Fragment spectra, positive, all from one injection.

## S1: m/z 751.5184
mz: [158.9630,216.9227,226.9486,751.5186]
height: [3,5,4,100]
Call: Ion formula C37H76NaO13+; adduct and structure open. Another ion of the same compound would help confirm this. Retention time: 460 s.

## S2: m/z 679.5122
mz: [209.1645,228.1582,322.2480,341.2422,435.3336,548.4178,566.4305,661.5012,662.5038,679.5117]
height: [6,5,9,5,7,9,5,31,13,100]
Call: Tentatively O=C1CCCCCNC(=O)CCCCCNC(=O)CCCCCNC(=O)CCCCCNC(=O)CCCCCNC(=O)CCCCCN1 (C36H66N6O6, [M+H]+). Retention time: 229 s.
Annotated peaks: 209.1645 C12H21N2O+ | 322.2480 C18H32N3O2+ | 341.2422 C18H33N2O4+ | 566.4305 C35H56N3O3+ | 661.5012 C36H65N6O5+ (H2O lost) | 679.5117 C36H67N6O6+ precursor
Chance of each structure for C36H66N6O6 [M+H]+: O=C1CCCCCNC(=O)CCCCCNC(=O)CCCCCNC(=O)CCCCCNC(=O)CCCCCNC(=O)CCCCCN1 0.60 | none of these 0.40

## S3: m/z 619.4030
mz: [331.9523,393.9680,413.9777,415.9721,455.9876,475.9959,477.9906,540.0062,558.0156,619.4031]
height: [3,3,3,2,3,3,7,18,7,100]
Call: Best ion formula, uncertain: C30H60NaO11+. Retention time: 418 s.

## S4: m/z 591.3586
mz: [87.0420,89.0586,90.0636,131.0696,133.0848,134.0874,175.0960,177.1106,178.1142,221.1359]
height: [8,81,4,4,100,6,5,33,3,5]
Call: [M+H]+ of C26H54O14; a weak lead is HO-PEG13-OH, OCCOCCOCCOCCOCCOCCOCCOCCOCCOCCOCCOCCOCCO or something close to it. Another ion of the same compound would help confirm this. Retention time: 210 s.
Annotated peaks: 89.0586 C4H9O2+ | 133.0848 C6H13O3+ | 175.0960 C8H15O4+

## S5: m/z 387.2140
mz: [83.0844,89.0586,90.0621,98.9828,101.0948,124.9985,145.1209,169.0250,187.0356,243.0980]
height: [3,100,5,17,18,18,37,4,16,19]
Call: Tentatively bis[2-(2-butoxyethoxy)ethyl] hydrogen phosphate, CCCCOCCOCCOP(=O)(O)OCCOCCOCCCC (C16H35O8P, [M+H]+). Another ion of the same compound would help confirm this. Retention time: 267 s.
Annotated peaks: 89.0586 C4H9O2+ | 187.0356 C4H12O6P+ | 243.0980 C8H20O6P+

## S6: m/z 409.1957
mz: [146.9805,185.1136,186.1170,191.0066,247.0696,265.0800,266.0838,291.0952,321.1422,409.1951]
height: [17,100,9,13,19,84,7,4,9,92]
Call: Ion formula C16H35NaO8P+; adduct and structure open. Another ion of the same compound would help confirm this. Retention time: 265 s.

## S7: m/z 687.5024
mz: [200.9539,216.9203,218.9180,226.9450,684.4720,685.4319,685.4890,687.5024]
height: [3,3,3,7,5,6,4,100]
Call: Reads as inorganic or metal-containing ion. A better scan would help confirm this. Retention time: 521 s.

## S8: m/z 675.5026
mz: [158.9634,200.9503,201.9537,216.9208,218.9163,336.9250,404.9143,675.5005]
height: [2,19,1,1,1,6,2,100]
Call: Reads as inorganic or metal-containing ion. Retention time: 540 s.

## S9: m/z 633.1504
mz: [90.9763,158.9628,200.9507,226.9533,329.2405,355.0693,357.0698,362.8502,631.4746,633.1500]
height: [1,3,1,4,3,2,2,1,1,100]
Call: Best ion formula, uncertain: C33H31Cl2N4O3S+. A better scan would help confirm this. Retention time: 532 s.
Annotated peaks: 200.9507 C8H3Cl2O2+ | 355.0693 C18H21Cl2OS+ | 633.1500 C33H31Cl2N4O3S+ precursor
Chance of each structure for C33H30Cl2N4O3S [M+H]+: Cc1cc(C)c(C2C(C#N)=C(N)N(c3ccc(Cl)c([N+](=O)[O-])c3)C3=C2C(=O)CC(C)(C)C3)cc1CSc1ccc(Cl)cc1 0.07 | Cc1cc(CSc2ccc(Cl)cc2)c(C)c(C2C(C#N)=C(N)N(c3cc([N+](=O)[O-])ccc3Cl)C3=C2C(=O)CC(C)(C)C3)c1 0.04 | Cc1cc(C)c(C2C(C#N)=C(N)N(c3cc([N+](=O)[O-])ccc3Cl)C3=C2C(=O)CC(C)(C)C3)cc1CSc1ccc(Cl)cc1 0.03 | Cc1cc(C)c(C2C(C#N)=C(N)N(c3ccc(Cl)cc3[N+](=O)[O-])C3=C2C(=O)CC(C)(C)C3)cc1CSc1ccc(Cl)cc1 0.03 | none of these 0.83

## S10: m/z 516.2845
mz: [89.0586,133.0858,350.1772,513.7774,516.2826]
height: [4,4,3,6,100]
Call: Best ion formula, uncertain: C22H46NO10S+. A better scan would help confirm this. Retention time: 241 s.

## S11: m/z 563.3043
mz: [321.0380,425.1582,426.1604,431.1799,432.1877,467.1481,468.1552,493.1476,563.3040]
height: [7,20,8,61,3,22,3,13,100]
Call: Best ion formula, uncertain: C25H48NaO12+. Another ion of the same compound would help confirm this. Much of the strong signal is not assigned to this ion. Retention time: 266 s.

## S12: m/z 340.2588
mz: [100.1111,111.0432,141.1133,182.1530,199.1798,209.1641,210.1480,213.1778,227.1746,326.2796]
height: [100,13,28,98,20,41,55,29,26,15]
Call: Best ion formula, uncertain: C18H34N3O3+. A better scan would help confirm this. Retention time: 237 s.
Annotated peaks: 100.1111 C6H14N+ | 111.0432 C6H7O2+ | 182.1530 C11H20NO+ | 199.1798 C11H23N2O+ | 209.1641 C12H21N2O+ | 210.1480 C12H20NO2+ | 227.1746 C12H23N2O2+
Chance of each structure: O=C1CCCCCNC(=O)CCCCCNC(=O)CCCCCN1 as [M+H]+ 0.49 | 6-[6-(6-aminohexanoylamino)hexanoylamino]hexanoic acid, NCCCCCC(=O)NCCCCCC(=O)NCCCCCC(=O)O as [M+H-H2O]+ 0.04 | none of these 0.47

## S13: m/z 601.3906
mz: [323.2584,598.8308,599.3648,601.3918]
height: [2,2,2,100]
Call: Best ion formula, uncertain: C38H54N2O2P+. A better scan would help confirm this. Retention time: 339 s.

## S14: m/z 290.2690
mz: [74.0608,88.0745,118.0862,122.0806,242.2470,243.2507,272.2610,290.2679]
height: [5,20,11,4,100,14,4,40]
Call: Best ion formula, uncertain: C16H36NO3+. Retention time: 319 s.
Annotated peaks: 74.0608 C3H8NO+ | 118.0862 C5H12NO2+ | 122.0806 C4H12NO3+ | 242.2470 C15H32NO+ (CH4O2 lost) | 290.2679 C16H36NO3+ precursor
Chance of each structure for C16H36NO3 [M]+: dodecyl-hydroxy-bis(2-hydroxyethyl)azanium, CCCCCCCCCCCC[N+](O)(CCO)CCO 0.43 | none of these 0.57

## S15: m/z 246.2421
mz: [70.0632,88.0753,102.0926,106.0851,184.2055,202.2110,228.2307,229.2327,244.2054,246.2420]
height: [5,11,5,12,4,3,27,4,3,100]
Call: Ion formula C14H32NO2+; adduct and structure open. A better scan would help confirm this. Retention time: 275 s.

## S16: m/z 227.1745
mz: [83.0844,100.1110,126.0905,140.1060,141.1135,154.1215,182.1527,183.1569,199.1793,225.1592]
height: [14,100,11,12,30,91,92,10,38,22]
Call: Best ion formula, uncertain: C12H23N2O2+. A better scan would help confirm this. Retention time: 211 s.
Annotated peaks: 100.1110 C6H14N+ | 126.0905 C7H12NO+ | 140.1060 C8H14NO+ (C4H9NO lost) | 154.1215 C9H16NO+ (C3H7NO lost) | 182.1527 C11H20NO+ (CH3NO lost) | 199.1793 C11H23N2O+ (CO lost)

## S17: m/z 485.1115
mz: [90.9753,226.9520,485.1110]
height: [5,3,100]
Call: Ion formula C23H21F3N2NaO3S+; adduct and structure open. Another ion of the same compound would help confirm this. Retention time: 460 s.

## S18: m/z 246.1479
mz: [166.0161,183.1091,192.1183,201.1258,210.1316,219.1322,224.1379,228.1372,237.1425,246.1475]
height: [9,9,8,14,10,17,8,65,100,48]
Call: Losses from the precursor: H2O to 228.1372, CH3NO to 201.1258. Retention time: 211 s.

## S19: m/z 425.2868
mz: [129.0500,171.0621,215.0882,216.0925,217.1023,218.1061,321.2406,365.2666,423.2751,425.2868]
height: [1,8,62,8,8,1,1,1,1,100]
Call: Likely formula C22H42O6 ([M+Na]+, ion C22H42NaO6+). Retention time: 353 s.
Annotated peaks: 171.0621 C6H12NaO4+ | 215.0882 C8H16NaO5+ | 425.2868 C22H42NaO6+ precursor

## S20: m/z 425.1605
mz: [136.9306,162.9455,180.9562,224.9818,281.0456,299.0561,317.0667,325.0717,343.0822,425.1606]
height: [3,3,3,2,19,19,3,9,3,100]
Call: Reads as metal adduct ion. Retention time: 266 s.

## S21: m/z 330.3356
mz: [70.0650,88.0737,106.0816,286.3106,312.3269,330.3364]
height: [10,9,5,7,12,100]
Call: Ion formula C20H44NO2+; adduct and structure open. Retention time: 388 s.

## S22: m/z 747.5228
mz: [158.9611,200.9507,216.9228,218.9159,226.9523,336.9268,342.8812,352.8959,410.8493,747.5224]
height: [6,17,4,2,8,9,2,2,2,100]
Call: Best ion formula, uncertain: C38H76NaO12+. A better scan would help confirm this. Retention time: 528 s.

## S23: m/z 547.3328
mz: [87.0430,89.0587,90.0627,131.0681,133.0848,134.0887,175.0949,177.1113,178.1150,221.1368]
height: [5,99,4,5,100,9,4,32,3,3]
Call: Best ion formula, uncertain: C24H51O13+. Another ion of the same compound would help confirm this. Retention time: 205 s.
Annotated peaks: 87.0430 C4H7O2+ | 89.0587 C4H9O2+ | 133.0848 C6H13O3+ | 177.1113 C8H17O4+

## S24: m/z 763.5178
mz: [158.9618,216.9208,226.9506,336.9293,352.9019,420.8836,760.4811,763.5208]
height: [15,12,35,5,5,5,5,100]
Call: Best ion formula, uncertain: C38H76NaO13+. A better scan would help confirm this. Retention time: 492 s.

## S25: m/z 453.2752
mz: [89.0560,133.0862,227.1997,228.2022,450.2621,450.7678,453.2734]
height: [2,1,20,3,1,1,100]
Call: Tentatively Repaglinide, CCOc1cc(CC(=O)NC(CC(C)C)c2ccccc2N2CCCCC2)ccc1C(=O)O (C27H36N2O4, [M+H]+). A better scan would help confirm this. Retention time: 414 s.
Annotated peaks: 227.1997 C14H27O2+ | 453.2734 C27H37N2O4+ precursor
Chance of each structure for C27H36N2O4 [M+H]+: Repaglinide, CCOc1cc(CC(=O)NC(CC(C)C)c2ccccc2N2CCCCC2)ccc1C(=O)O 0.56 | none of these 0.44

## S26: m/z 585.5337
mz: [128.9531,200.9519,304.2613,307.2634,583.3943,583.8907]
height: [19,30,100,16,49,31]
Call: Ion formula C36H70N2NaO2+; adduct and structure open. A better scan would help confirm this. Much of the strong signal is not assigned to this ion. Retention time: 477 s.

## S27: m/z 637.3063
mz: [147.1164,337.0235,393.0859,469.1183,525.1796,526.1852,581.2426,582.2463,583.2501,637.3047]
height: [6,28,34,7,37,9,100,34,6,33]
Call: Best ion formula, uncertain: C33H51O8P2+. Retention time: 490 s.
Annotated peaks: 147.1164 C11H15+ | 337.0235 C11H15O8P2+ | 393.0859 C15H23O8P2+ | 469.1183 C21H27O8P2+ | 525.1796 C25H35O8P2+ | 581.2426 C29H43O8P2+ (C4H8 lost) | 637.3047 C33H51O8P2+ precursor
Chance of each structure for C33H50O8P2 [M+H]+: CC(C)(C)c1ccc(OP2(=O)OCC3(CO2)COP(=O)(Oc2ccc(C(C)(C)C)cc2C(C)(C)C)OC3)c(C(C)(C)C)c1 0.47 | none of these 0.53

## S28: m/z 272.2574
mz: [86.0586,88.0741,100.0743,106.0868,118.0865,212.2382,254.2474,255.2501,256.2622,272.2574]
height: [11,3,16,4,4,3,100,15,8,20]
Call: Likely formula C16H33NO2 ([M+H]+, ion C16H34NO2+). Retention time: 322 s.
Annotated peaks: 254.2474 C16H32NO+ (H2O lost) | 272.2574 C16H34NO2+ precursor
Chance of each structure for C16H33NO2 [M+H]+: CCCCCCCCCCCCN1CCOC(O)C1 (in silico) 0.11 | none of these 0.89

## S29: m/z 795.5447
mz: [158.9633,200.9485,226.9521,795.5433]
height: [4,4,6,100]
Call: Best ion formula, uncertain: C39H80NaO14+. Another ion of the same compound would help confirm this. Retention time: 459 s.

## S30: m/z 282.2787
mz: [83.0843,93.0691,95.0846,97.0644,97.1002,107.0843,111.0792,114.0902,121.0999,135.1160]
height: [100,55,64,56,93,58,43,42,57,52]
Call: Likely formula C18H35NO ([M+H]+, ion C18H36NO+). A better scan would help confirm this. Retention time: 476 s.
Annotated peaks: 93.0691 C7H9+ | 95.0846 C7H11+ | 97.0644 C6H9O+ | 97.1002 C7H13+ | 114.0902 C6H12NO+ | 135.1160 C10H15+

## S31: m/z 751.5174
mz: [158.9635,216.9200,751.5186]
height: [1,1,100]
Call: Best ion formula, uncertain: C37H76NaO13+. Another ion of the same compound would help confirm this. Retention time: 458 s.

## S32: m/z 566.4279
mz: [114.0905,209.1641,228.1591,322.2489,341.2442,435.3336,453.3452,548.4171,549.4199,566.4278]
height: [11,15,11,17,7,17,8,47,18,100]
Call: Likely formula C30H55N5O5 ([M+H]+, ion C30H56N5O5+). Retention time: 218 s.
Annotated peaks: 114.0905 C6H12NO+ | 209.1641 C12H21N2O+ | 228.1591 C12H22NO3+ | 322.2489 C18H32N3O2+ | 341.2442 C18H33N2O4+ | 548.4171 C30H54N5O4+ (H2O lost) | 566.4278 C30H56N5O5+ precursor
Chance of each structure for C30H55N5O5 [M+H]+: O=C1CCCCCNC(=O)CCCCCNC(=O)CCCCCNC(=O)CCCCCNC(=O)CCCCCN1 0.45 | none of these 0.55

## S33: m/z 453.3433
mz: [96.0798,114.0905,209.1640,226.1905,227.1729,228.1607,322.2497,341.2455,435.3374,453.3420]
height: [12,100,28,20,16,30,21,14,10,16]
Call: [M+H]+ of C24H44N4O4; a weak lead is O=C1CCCCCNC(=O)CCCCCNC(=O)CCCCCNC(=O)CCCCCN1 or something close to it. Class: Lactams. Retention time: 244 s.
Annotated peaks: 96.0798 C6H10N+ | 114.0905 C6H12NO+ | 209.1640 C12H21N2O+ | 226.1905 C12H24N3O+ | 341.2455 C21H31N3O+• | 453.3420 C24H45N4O4+ precursor
Chance of each structure for C24H44N4O4 [M+H]+: O=C1CCCCCNC(=O)CCCCCNC(=O)CCCCCNC(=O)CCCCCN1 0.44 | none of these 0.56

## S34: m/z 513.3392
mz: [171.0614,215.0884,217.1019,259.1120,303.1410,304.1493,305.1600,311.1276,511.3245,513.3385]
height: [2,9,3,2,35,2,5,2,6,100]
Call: Likely formula C26H50O8 ([M+Na]+, ion C26H50NaO8+). Retention time: 355 s.
Annotated peaks: 215.0884 C8H16NaO5+ | 303.1410 C12H24NaO7+ | 305.1600 C14H25O7+ | 513.3385 C26H50NaO8+ precursor

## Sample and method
Source given for the study: Marine Sediment
Acquired on: impact
Study design: Marine reef sediment samples were extracted with methanol and profiled by untargeted LC-MS/MS for a molecular networking survey. No experimental treatment groups are defined; samples are environmental sediments with solvent blanks and standard mixes.
Run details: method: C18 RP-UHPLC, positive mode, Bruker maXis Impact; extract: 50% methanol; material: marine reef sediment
Data set: SEED Sediment Samples Dec 2018
